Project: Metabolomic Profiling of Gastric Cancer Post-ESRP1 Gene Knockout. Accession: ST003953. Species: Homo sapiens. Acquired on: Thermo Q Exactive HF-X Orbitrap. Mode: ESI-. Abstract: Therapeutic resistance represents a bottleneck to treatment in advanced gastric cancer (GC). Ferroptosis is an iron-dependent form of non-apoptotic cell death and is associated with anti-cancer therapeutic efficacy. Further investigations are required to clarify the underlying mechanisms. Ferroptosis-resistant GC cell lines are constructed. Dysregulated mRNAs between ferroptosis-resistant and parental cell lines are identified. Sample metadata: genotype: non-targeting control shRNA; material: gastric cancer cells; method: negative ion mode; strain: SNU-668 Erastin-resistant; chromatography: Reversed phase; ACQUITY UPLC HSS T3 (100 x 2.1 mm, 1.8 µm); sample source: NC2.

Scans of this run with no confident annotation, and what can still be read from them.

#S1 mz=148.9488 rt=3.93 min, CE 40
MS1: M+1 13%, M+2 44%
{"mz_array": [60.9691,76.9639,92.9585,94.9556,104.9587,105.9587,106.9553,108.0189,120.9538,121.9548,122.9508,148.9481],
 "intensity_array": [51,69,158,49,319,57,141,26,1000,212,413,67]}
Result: Reads as inorganic or metal-containing ion. Confidence 0.80.

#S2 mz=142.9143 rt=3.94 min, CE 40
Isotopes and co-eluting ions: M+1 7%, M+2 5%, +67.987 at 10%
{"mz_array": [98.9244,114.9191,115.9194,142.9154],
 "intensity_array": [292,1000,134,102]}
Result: Reads as inorganic or metal-containing ion. Confidence 0.80.

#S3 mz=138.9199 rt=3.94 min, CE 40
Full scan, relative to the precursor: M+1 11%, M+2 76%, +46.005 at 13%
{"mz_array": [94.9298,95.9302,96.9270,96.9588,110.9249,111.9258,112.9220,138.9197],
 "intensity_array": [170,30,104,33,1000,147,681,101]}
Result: Reads as inorganic or metal-containing ion. Confidence 0.80.

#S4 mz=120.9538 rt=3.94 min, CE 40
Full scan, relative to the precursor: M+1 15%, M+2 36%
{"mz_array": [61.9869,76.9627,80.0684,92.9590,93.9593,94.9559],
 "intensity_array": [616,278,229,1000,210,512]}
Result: Reads as inorganic or metal-containing ion. Confidence 0.80.

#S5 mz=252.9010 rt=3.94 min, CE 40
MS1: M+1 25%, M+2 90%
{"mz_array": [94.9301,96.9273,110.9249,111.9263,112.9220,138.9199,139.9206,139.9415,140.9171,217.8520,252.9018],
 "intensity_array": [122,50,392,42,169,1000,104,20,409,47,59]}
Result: Reads as inorganic or metal-containing ion. Confidence 0.80.

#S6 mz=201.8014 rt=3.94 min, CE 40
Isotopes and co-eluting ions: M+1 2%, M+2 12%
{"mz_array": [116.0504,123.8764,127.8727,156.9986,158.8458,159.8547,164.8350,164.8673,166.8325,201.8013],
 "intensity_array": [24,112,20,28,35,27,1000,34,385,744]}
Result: Reads as inorganic or metal-containing ion. Confidence 0.80.

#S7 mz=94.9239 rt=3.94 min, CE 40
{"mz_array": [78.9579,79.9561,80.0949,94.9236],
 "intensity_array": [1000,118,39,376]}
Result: Reads as inorganic or metal-containing ion. A better scan would help confirm this. Confidence 0.78.

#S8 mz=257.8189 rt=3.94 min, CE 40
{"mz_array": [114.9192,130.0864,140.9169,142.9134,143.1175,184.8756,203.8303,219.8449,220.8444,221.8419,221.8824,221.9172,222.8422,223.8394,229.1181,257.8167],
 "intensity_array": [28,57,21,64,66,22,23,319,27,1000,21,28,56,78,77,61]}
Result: Reads as inorganic or metal-containing ion. Confidence 0.80.
